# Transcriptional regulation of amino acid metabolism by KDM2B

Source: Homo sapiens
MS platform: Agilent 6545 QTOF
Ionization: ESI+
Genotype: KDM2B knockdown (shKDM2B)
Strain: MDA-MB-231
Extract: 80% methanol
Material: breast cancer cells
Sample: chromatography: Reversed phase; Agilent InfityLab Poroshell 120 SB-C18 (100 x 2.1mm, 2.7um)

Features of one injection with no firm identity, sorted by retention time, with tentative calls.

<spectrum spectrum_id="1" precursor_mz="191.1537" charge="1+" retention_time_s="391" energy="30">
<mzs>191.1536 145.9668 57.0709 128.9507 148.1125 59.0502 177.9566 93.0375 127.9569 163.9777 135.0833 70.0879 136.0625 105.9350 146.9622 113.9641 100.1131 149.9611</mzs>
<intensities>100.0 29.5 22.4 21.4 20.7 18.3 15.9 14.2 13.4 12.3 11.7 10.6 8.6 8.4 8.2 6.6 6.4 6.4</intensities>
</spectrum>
Low-mass fragments fit 148.1125 C10H14N+.

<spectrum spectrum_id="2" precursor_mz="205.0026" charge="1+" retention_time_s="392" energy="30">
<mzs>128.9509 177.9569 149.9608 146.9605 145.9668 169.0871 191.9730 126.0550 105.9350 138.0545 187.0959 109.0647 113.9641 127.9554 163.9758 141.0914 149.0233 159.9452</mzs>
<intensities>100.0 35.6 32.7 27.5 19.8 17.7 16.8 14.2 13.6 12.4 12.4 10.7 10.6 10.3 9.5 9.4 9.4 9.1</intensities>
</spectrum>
Likely iron adduct ion: FeC5H11NO4+.

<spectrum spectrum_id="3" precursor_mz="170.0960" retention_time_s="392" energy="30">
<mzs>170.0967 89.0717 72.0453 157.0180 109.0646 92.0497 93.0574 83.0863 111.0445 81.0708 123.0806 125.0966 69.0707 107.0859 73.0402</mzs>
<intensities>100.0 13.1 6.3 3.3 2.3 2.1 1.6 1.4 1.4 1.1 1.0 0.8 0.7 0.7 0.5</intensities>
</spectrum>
The ion is C12H12N+.

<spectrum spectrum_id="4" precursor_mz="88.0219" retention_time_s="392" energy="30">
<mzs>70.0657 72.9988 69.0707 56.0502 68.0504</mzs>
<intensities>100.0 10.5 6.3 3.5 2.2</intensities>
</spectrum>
Unknown.

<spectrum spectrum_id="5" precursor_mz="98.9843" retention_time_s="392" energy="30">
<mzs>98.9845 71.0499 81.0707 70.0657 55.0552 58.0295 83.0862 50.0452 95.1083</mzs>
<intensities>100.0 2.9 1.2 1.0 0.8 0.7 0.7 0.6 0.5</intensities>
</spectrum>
No confident match or formula.

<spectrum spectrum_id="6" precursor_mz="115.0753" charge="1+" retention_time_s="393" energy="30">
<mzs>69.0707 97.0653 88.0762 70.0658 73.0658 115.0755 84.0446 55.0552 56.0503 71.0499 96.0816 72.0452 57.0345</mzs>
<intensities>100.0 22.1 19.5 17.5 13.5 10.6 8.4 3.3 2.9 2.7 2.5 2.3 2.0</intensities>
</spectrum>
Neutral losses: H2O to 97.0653, C2H2O to 73.0658, CH2O2 to 69.0707. Low-mass fragments fit 97.0653 C6H9O+, 84.0446 C4H6NO+, 70.0658 C4H8N+, 69.0707 C5H9+.

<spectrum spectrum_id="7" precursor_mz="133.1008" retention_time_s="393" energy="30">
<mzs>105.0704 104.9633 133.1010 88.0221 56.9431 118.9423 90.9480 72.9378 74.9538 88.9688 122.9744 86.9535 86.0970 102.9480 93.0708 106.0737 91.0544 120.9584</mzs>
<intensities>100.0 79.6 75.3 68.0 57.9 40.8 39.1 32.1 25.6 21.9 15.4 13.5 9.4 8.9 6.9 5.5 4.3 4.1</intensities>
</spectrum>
The ion is C10H13+. Much of the strong signal is not assigned to this ion.

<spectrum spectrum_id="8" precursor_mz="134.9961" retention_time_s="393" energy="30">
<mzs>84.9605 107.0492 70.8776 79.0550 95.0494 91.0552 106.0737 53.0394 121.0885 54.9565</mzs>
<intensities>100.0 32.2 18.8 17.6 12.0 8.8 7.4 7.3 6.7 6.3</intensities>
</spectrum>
No confident match or formula.

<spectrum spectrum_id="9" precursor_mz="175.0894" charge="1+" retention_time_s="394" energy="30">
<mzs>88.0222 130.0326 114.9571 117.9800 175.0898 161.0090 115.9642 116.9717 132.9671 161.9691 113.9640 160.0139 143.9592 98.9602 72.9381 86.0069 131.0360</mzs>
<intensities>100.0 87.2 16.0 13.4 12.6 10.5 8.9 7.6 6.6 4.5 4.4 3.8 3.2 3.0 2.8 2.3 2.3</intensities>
<ion>"C3H6NS+ loss of C4H9NO" "C5H8NOS+ loss of C2H7N" "" "" "precursor" "" "" "" "" "" "" "" "" "" "" "" ""</ion>
</spectrum>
C7H15N2OS+; most likely C7H14N2OS as [M+H]+. No structure assigned.
Candidates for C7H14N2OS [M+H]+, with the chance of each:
37% N,N-dimethylmorpholine-4-carbothioamide, CN(C)C(=S)N1CCOCC1
63% not listed

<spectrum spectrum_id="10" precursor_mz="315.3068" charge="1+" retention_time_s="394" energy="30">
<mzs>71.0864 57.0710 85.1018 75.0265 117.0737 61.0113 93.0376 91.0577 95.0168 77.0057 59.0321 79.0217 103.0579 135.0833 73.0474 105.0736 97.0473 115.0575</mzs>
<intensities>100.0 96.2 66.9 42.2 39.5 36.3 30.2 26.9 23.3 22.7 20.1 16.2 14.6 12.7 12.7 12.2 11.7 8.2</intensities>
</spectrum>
Low-mass fragments fit 85.1018 C6H13+, 71.0864 C5H11+.

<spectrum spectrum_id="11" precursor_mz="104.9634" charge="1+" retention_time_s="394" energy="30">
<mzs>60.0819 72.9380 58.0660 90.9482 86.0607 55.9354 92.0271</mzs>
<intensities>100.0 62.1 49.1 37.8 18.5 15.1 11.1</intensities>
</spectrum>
Likely iron adduct ion: FeCH5O2+.

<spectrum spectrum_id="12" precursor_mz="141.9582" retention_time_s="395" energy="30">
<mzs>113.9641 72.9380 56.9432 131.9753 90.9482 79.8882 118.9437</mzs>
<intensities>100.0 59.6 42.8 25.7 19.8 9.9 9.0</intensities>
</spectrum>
Likely inorganic or metal-containing ion.

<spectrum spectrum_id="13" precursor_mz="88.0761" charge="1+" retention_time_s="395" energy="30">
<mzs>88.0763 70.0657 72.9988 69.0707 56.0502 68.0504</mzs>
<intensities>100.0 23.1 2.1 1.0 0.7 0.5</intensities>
<ion>"precursor" "C4H8N+ loss of H2O" "" "" "" ""</ion>
</spectrum>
The ion is C4H10NO+.
Candidates, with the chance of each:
28% Diethanolamine, OCCNCCO as [M+H-H2O]+
5% 1,2-dimethylaziridin-2-ol, CN1CC1(C)O as [M+H]+
4% 2-(1-Aziridinyl)ethanol, OCCN1CC1 as [M+H]+
63% not listed

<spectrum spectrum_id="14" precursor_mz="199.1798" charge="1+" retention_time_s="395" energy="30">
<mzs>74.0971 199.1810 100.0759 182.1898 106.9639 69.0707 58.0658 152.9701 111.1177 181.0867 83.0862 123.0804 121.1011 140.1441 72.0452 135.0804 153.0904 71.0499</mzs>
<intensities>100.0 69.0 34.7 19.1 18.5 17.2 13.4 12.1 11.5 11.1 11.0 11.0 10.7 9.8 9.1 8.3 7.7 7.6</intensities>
<ion>"C4H12N+" "precursor" "C5H10NO+ loss of C6H13N" "" "" "C5H9+" "C3H8N+" "" "C8H15+ loss of C3H8N2O" "" "C6H11+" "" "C9H13+ loss of C2H10N2O" "C9H18N+ loss of C2H5NO" "C3H6NO+" "" "" "C4H7O+"</ion>
</spectrum>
Best ion formula, uncertain: C11H23N2O+.

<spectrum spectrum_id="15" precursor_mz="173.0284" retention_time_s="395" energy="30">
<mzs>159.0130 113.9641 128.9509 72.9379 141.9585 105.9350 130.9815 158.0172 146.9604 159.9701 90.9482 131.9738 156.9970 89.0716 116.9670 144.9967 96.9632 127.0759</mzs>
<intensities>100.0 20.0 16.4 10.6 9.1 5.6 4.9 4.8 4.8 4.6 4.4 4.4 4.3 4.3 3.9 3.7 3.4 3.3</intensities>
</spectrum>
Likely inorganic or metal-containing ion.

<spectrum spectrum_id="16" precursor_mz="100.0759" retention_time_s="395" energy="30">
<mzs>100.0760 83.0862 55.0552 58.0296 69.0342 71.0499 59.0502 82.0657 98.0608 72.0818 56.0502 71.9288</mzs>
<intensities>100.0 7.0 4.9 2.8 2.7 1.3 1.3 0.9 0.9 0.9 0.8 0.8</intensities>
<ion>"precursor" "" "C4H7+ loss of CH3NO" "C2H4NO+ loss of C3H6" "C4H5O+ loss of CH5N" "C4H7O+ loss of CH3N" "C3H7O+ loss of C2H3N" "C5H8N+ loss of H2O" "" "C4H10N+ loss of CO" "C3H6N+ loss of C2H4O" ""</ion>
</spectrum>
Best ion formula, uncertain: C5H10NO+.

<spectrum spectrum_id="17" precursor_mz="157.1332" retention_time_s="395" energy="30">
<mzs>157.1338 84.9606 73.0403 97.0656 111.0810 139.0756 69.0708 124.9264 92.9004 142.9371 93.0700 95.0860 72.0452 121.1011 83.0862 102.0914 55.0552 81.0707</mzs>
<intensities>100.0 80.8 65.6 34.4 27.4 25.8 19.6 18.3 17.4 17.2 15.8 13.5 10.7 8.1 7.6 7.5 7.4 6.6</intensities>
<ion>"precursor" "" "C2H5N2O+ loss of C6H12" "C6H9O+ loss of C2H8N2" "C7H11O+ loss of CH6N2" "" "C5H9+ loss of C3H8N2O" "" "" "" "C7H9+ loss of CH8N2O" "C7H11+ loss of CH6N2O" "C3H6NO+ loss of C5H11N" "" "C6H11+ loss of C2H6N2O" "C5H12NO+ loss of C3H5N" "C4H7+" "C6H9+ loss of C2H8N2O"</ion>
</spectrum>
C8H17N2O+; most likely C8H16N2O as [M+H]+. No structure assigned.

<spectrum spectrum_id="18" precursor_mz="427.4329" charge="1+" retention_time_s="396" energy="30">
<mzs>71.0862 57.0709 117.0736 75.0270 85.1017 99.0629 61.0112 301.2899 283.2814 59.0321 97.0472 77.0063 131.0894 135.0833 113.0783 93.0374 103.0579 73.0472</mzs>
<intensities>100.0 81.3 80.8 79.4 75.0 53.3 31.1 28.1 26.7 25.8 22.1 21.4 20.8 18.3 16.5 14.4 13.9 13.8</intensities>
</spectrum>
Low-mass fragments fit 85.1017 C6H13+, 71.0862 C5H11+.

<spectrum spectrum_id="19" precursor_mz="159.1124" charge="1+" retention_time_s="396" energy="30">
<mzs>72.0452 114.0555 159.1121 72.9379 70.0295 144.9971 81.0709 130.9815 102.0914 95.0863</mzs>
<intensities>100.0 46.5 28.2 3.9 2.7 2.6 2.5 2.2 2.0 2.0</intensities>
<ion>"C3H6NO+ loss of C4H9NO" "C5H8NO2+ loss of C2H7N" "precursor" "" "" "" "" "" "" ""</ion>
</spectrum>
Tentatively N,N-dimethylmorpholine-4-carboxamide, CN(C)C(=O)N1CCOCC1 or a related isomer (C7H14N2O2, [M+H]+).
Candidates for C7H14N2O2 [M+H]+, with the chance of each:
40% N,N-dimethylmorpholine-4-carboxamide, CN(C)C(=O)N1CCOCC1
60% not listed

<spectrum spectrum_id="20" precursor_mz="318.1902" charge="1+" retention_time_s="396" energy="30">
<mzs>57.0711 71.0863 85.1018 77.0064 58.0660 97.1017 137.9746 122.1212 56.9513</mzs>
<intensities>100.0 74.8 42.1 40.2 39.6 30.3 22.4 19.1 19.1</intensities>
<ion>"C4H9+" "C5H11+" "C6H13+" "" "C3H8N+" "C7H13+" "" "" ""</ion>
</spectrum>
Best ion formula, uncertain: C15H28NO6+. A better scan would help confirm this.

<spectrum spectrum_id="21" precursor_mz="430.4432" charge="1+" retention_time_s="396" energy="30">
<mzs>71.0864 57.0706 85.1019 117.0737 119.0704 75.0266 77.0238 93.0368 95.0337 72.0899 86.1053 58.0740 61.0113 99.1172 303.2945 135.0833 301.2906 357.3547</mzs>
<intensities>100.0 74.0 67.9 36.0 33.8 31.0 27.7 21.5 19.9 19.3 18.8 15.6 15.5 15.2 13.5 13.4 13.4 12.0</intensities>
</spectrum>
Low-mass fragments fit 119.0704 C5H11O3+, 99.1172 C7H15+, 85.1019 C6H13+, 77.0238 C2H5O3+, 71.0864 C5H11+, 57.0706 C4H9+.

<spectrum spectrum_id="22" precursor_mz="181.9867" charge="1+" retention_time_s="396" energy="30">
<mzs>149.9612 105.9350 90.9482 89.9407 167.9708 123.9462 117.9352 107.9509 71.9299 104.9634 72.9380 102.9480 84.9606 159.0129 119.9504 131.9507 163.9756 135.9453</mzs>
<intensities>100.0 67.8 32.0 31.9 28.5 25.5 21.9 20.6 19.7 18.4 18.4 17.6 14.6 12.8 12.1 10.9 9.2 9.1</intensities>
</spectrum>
Likely inorganic or metal-containing ion.

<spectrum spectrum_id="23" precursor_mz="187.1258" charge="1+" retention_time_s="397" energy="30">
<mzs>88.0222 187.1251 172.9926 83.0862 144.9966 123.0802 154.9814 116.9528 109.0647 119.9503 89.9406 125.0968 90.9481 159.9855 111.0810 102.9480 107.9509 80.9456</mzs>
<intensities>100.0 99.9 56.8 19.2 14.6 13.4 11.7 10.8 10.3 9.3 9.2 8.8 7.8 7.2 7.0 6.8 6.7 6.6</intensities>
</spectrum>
Low-mass fragments fit 83.0862 C6H11+.

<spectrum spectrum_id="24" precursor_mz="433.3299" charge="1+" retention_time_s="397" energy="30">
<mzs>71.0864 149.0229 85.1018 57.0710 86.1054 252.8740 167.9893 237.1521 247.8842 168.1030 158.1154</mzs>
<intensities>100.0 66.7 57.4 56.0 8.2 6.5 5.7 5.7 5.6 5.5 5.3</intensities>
<ion>"C5H11+" "C8H5O3+" "C6H13+" "C4H9+" "" "" "" "" "" "" ""</ion>
</spectrum>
Best ion formula, uncertain: C27H45O4+. The call may need more than this one scan.

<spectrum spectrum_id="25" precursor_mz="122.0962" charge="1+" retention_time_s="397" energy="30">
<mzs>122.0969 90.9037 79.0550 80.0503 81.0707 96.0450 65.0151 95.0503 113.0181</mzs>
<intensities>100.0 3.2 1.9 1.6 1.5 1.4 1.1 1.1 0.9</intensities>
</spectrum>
The ion is C8H12N+.
